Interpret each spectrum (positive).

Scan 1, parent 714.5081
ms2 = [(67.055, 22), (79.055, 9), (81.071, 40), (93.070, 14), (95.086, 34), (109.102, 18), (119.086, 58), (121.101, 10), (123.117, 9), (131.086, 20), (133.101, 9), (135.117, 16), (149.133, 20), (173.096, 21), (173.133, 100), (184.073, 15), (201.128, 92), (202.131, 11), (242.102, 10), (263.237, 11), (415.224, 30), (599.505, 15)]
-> Low-mass fragments fit 133.101 C10H13+, 131.086 C10H11+, 123.117 C9H15+, 121.101 C9H13+, 119.086 C9H11+, 109.102 C8H13+, 95.086 C7H11+, 93.070 C7H9+, 81.071 C6H9+, 79.055 C6H7+, 67.055 C5H7+. No formula scored well. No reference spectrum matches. Retention 2557 s.

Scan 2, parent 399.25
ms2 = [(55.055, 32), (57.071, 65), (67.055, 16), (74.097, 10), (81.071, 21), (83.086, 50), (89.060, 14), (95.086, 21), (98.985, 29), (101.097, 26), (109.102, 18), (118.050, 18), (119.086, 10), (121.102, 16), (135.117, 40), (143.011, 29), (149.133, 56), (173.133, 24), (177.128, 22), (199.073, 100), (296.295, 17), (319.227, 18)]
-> Low-mass fragments fit 121.102 C9H13+, 119.086 C9H11+, 118.050 C4H8NO3+, 109.102 C8H13+, 101.097 C6H13O+, 95.086 C7H11+, 89.060 C4H9O2+, 83.086 C6H11+, 81.071 C6H9+, 74.097 C4H12N+, 67.055 C5H7+, 57.071 C4H9+, 55.055 C4H7+. No formula scored well. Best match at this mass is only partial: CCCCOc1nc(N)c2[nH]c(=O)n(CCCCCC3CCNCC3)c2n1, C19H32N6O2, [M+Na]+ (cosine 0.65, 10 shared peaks). Retention 2560 s.

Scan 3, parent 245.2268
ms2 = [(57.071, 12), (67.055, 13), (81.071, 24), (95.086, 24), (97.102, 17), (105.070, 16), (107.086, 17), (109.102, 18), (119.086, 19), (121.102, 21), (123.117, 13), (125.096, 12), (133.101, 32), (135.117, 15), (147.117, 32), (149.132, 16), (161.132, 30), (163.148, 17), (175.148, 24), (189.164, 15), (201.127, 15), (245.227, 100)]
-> Low-mass fragments fit 163.148 C12H19+, 147.117 C11H15+, 133.101 C10H13+, 123.117 C9H15+, 121.102 C9H13+, 119.086 C9H11+, 109.102 C8H13+, 107.086 C8H11+, 105.070 C8H9+, 97.102 C7H13+, 95.086 C7H11+, 81.071 C6H9+, 67.055 C5H7+, 57.071 C4H9+. No formula scored well. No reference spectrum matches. Retention 2577 s.

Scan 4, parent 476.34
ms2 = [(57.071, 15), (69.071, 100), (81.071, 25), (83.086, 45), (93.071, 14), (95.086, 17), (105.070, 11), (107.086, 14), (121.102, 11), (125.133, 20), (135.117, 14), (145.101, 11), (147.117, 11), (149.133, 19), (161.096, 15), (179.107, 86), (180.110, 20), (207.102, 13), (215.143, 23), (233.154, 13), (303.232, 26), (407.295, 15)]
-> Low-mass fragments fit 147.117 C11H15+, 145.101 C11H13+, 125.133 C9H17+, 121.102 C9H13+, 107.086 C8H11+, 105.070 C8H9+, 95.086 C7H11+, 93.071 C7H9+, 83.086 C6H11+, 81.071 C6H9+, 69.071 C5H9+, 57.071 C4H9+. No formula scored well. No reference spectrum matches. Retention 2579 s.

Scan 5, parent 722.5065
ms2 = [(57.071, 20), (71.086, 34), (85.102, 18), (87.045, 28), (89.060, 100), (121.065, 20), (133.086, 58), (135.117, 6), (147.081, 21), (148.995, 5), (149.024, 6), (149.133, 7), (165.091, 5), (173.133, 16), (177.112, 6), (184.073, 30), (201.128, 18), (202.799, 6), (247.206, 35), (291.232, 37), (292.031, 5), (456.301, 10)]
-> Low-mass fragments fit 89.060 C4H9O2+, 87.045 C4H7O2+, 85.102 C6H13+, 71.086 C5H11+, 57.071 C4H9+. Possible markers: 89.060 (polyethylene glycol unit). No formula scored well. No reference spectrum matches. Retention 2586 s.

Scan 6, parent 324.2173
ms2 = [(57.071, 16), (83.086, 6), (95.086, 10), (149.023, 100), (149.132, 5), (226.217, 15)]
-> Low-mass fragments fit 95.086 C7H11+, 83.086 C6H11+, 57.071 C4H9+. No formula scored well. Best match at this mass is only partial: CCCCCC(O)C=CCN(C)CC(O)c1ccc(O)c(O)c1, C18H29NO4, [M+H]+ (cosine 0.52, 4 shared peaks). Retention 2588 s.

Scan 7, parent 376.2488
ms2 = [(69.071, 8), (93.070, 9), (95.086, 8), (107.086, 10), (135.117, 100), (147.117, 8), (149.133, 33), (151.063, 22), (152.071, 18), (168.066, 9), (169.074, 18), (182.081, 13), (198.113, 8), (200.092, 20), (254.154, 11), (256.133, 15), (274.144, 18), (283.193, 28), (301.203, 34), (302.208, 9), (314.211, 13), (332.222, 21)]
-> Low-mass fragments fit 147.117 C11H15+, 107.086 C8H11+, 95.086 C7H11+, 93.070 C7H9+, 69.071 C5H9+. No formula scored well. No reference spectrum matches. Retention 2599 s.

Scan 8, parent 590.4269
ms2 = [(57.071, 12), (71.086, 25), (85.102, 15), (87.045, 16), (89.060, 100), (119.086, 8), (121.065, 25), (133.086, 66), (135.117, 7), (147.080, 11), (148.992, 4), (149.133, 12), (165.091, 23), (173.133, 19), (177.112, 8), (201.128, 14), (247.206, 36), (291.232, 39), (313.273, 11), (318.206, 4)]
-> Low-mass fragments fit 121.065 C8H9O+, 119.086 C9H11+, 89.060 C4H9O2+, 87.045 C4H7O2+, 85.102 C6H13+, 71.086 C5H11+, 57.071 C4H9+. Possible markers: 89.060 (polyethylene glycol unit). No formula scored well. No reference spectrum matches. Retention 2620 s.

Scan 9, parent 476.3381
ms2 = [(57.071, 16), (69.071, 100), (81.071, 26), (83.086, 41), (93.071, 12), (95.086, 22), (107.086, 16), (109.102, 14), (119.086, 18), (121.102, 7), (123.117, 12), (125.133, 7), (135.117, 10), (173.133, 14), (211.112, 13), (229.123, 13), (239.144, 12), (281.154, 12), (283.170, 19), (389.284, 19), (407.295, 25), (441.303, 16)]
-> Low-mass fragments fit 125.133 C9H17+, 123.117 C9H15+, 121.102 C9H13+, 119.086 C9H11+, 109.102 C8H13+, 107.086 C8H11+, 95.086 C7H11+, 93.071 C7H9+, 83.086 C6H11+, 81.071 C6H9+, 69.071 C5H9+. No formula scored well. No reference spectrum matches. Retention 2624 s.

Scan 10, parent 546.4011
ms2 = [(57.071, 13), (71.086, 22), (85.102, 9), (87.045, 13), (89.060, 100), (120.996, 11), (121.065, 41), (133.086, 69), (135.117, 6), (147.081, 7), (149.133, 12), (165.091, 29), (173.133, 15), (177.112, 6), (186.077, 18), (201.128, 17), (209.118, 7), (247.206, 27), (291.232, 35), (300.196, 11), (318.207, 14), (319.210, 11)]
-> Low-mass fragments fit 133.086 C6H13O3+, 121.065 C8H9O+, 89.060 C4H9O2+, 87.045 C4H7O2+, 85.102 C6H13+, 71.086 C5H11+. Possible markers: 133.086 (polyethylene glycol unit), 89.060 (polyethylene glycol unit). No formula scored well. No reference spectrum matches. Retention 2630 s.

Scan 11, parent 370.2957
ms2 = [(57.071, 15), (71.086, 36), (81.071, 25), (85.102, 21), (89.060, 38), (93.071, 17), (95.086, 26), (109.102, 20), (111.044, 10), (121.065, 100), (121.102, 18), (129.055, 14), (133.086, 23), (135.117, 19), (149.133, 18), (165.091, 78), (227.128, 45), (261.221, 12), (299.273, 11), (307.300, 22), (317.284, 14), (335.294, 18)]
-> Low-mass fragments fit 121.102 C9H13+, 121.065 C8H9O+, 111.044 C6H7O2+, 109.102 C8H13+, 95.086 C7H11+, 93.071 C7H9+, 89.060 C4H9O2+, 85.102 C6H13+, 81.071 C6H9+, 71.086 C5H11+, 57.071 C4H9+. Possible markers: 89.060 (polyethylene glycol unit). No formula scored well. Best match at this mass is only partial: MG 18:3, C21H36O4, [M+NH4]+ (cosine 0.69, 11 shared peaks). Retention 2646 s.

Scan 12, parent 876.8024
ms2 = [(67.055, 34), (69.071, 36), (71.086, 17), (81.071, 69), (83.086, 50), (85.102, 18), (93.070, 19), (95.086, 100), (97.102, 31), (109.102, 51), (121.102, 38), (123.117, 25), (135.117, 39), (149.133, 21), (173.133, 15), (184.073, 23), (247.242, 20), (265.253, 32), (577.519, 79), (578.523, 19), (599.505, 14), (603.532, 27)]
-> Low-mass fragments fit 123.117 C9H15+, 121.102 C9H13+, 109.102 C8H13+, 97.102 C7H13+, 95.086 C7H11+, 93.070 C7H9+, 85.102 C6H13+, 83.086 C6H11+, 81.071 C6H9+, 71.086 C5H11+, 69.071 C5H9+, 67.055 C5H7+. No formula scored well. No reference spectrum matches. Retention 2667 s.

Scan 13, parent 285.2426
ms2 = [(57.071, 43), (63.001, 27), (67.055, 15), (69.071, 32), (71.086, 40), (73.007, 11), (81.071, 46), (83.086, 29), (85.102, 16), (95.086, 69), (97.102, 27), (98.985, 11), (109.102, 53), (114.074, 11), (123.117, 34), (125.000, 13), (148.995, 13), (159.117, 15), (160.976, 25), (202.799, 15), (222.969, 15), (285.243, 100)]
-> Low-mass fragments fit 123.117 C9H15+, 109.102 C8H13+, 97.102 C7H13+, 95.086 C7H11+, 85.102 C6H13+, 83.086 C6H11+, 81.071 C6H9+, 71.086 C5H11+, 69.071 C5H9+, 67.055 C5H7+, 57.071 C4H9+. No formula scored well. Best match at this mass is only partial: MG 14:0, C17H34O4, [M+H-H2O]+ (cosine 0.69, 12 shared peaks). Retention 2678 s.

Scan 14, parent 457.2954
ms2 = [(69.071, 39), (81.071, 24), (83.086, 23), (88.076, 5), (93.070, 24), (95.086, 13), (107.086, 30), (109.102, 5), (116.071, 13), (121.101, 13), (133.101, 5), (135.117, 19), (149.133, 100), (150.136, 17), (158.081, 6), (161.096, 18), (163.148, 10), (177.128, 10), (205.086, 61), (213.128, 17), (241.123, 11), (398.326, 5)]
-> Low-mass fragments fit 133.101 C10H13+, 121.101 C9H13+, 116.071 C5H10NO2+, 109.102 C8H13+, 107.086 C8H11+, 95.086 C7H11+, 93.070 C7H9+, 88.076 C4H10NO+, 83.086 C6H11+, 81.071 C6H9+, 69.071 C5H9+. No formula scored well. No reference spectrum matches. Retention 2686 s.

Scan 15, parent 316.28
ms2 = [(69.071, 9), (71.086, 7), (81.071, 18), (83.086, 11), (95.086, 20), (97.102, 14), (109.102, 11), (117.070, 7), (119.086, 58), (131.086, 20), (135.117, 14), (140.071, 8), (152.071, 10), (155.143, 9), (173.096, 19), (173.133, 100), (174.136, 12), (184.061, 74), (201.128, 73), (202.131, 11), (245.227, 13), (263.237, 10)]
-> Low-mass fragments fit 109.102 C8H13+, 97.102 C7H13+, 95.086 C7H11+, 83.086 C6H11+, 81.071 C6H9+, 71.086 C5H11+, 69.071 C5H9+. No formula scored well. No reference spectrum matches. Retention 2704 s.

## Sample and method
Source: Aspergillus aculeatus
Instrument: Q Exactive
Study design: Fungal artificial chromosome mass spectrometry (FAC-MS) study in which Aspergillus species extracts are used to detect metabolites from heterologously expressed biosynthetic gene clusters. Runs cover A. aculeatus, A. terreus and A. wentii, four each.
Data set: FAC-MS A terreus
Tags: FAC-MS
Accession: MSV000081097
